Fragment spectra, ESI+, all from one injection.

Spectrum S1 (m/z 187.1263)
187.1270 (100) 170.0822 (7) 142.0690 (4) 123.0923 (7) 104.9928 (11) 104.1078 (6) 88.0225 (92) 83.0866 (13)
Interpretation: Fragments with one fitting formula: 83.0866 C6H11+. Formula: undetermined. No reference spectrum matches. Retention 7.0 min.

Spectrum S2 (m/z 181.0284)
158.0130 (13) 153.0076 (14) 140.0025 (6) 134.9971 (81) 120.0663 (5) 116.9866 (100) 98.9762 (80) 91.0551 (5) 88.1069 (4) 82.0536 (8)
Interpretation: Likely calcium adduct ion: CaC6H9N2O2+. Confidence 0.89. Retention 6.9 min.

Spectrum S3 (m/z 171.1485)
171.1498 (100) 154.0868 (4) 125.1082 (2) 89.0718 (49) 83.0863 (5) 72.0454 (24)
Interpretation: Fragments with one fitting formula: 89.0718 C3H9N2O+, 83.0863 C6H11+, 72.0454 C3H6NO+. Formula: undetermined. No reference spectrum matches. Retention 6.9 min.

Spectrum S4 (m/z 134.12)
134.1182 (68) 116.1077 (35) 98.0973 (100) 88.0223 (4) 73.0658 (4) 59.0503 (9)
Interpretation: Fragments with one fitting formula: 116.1077 C6H14NO+. Formula: undetermined. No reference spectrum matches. Retention 6.9 min.

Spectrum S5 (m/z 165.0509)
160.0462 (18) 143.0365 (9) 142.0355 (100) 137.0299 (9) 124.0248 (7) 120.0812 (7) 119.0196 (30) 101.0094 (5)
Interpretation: Likely magnesium adduct ion: MgC6H9N2O2+. A better scan would help confirm this. Confidence 0.92. Retention 6.9 min.

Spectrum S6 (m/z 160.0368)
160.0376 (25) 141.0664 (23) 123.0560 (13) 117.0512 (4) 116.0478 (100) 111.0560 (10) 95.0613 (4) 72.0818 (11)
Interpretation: Formula: undetermined. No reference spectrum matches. Retention 7.1 min.

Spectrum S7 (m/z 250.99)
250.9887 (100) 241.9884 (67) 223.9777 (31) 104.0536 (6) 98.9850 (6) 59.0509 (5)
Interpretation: Reads as inorganic or metal-containing ion. Confidence 0.80. Retention 7.2 min.

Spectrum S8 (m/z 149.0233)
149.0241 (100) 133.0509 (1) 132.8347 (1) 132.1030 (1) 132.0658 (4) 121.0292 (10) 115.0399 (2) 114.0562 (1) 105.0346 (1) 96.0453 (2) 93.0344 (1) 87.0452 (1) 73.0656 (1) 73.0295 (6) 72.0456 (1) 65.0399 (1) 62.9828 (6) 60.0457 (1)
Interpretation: Fragments with one fitting formula: 114.0562 C5H8NO2+, 93.0344 C6H5O+, 87.0452 C4H7O2+, 73.0295 C3H5O2+. Formula: undetermined. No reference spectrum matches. Retention 7.1 min.

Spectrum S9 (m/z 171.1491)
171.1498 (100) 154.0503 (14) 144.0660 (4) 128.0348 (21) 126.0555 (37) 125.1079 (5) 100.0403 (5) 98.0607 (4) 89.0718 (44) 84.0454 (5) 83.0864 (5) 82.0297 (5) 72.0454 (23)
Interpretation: Fragments with one fitting formula: 125.1079 C7H13N2+, 98.0607 C5H8NO+, 89.0718 C3H9N2O+, 84.0454 C4H6NO+, 83.0864 C6H11+, 72.0454 C3H6NO+. Formula: undetermined. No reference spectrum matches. Retention 7.2 min.

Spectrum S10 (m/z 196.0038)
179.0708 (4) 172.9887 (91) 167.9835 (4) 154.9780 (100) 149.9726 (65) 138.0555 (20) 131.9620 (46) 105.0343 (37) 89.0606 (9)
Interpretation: Reads as inorganic or metal-containing ion. Confidence 0.80. Retention 7.4 min.

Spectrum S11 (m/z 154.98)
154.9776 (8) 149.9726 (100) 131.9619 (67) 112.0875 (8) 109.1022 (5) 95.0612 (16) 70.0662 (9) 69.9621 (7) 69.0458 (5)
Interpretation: Reads as inorganic or metal-containing ion. Confidence 0.80. Retention 6.9 min.

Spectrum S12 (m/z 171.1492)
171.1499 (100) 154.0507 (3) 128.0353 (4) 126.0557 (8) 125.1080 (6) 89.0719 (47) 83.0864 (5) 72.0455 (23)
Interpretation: Fragments with one fitting formula: 125.1080 C7H13N2+, 89.0719 C3H9N2O+, 83.0864 C6H11+, 72.0455 C3H6NO+. Formula: undetermined. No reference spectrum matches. Retention 7.1 min.

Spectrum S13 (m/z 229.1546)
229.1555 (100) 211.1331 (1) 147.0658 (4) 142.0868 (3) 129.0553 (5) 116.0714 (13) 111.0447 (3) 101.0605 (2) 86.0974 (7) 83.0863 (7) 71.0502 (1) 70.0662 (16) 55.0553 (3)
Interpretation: Fragments with one fitting formula: 129.0553 C6H9O3+, 116.0714 C5H10NO2+, 111.0447 C6H7O2+, 101.0605 C5H9O2+, 86.0974 C5H12N+, 83.0863 C6H11+, 71.0502 C4H7O+, 70.0662 C4H8N+. Possible markers: 86.0974 (leucine or isoleucine immonium), 70.0662 (proline immonium). Formula: undetermined. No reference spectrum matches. Retention 7.2 min.

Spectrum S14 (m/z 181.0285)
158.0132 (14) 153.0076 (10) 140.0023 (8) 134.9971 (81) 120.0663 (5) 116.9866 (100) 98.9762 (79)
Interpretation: Likely calcium adduct ion: CaC6H9N2O2+. Confidence 0.89. Retention 7.1 min.

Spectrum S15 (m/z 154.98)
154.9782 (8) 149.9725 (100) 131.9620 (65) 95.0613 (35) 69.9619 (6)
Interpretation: Reads as inorganic or metal-containing ion. Confidence 0.80. Retention 7.1 min.

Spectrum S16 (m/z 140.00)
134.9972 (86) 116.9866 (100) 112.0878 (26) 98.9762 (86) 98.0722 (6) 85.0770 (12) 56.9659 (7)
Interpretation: Reads as inorganic or metal-containing ion. Confidence 0.80. Retention 6.9 min.

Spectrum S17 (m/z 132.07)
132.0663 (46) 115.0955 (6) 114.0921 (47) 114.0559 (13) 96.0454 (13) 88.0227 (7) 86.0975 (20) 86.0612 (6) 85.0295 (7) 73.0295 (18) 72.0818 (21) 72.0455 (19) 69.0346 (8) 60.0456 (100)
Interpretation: Formula: undetermined. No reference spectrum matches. Retention 7.0 min.

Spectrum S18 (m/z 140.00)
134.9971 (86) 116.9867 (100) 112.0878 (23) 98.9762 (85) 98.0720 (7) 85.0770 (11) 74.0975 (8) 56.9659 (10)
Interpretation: Reads as inorganic or metal-containing ion. Confidence 0.80. Retention 7.1 min.

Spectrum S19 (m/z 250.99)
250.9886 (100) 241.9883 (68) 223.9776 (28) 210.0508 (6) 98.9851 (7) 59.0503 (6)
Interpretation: Reads as inorganic or metal-containing ion. Confidence 0.80. Retention 7.4 min.

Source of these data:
Organism: Avena barbata
Instrument: Q Exactive
Preparation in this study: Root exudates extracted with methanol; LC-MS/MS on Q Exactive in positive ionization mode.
Sample: setting: hydroponic culture; extract: methanol; time: 6 weeks; method: positive mode, MS/MS, Q Exactive; material: root exudate
Dataset: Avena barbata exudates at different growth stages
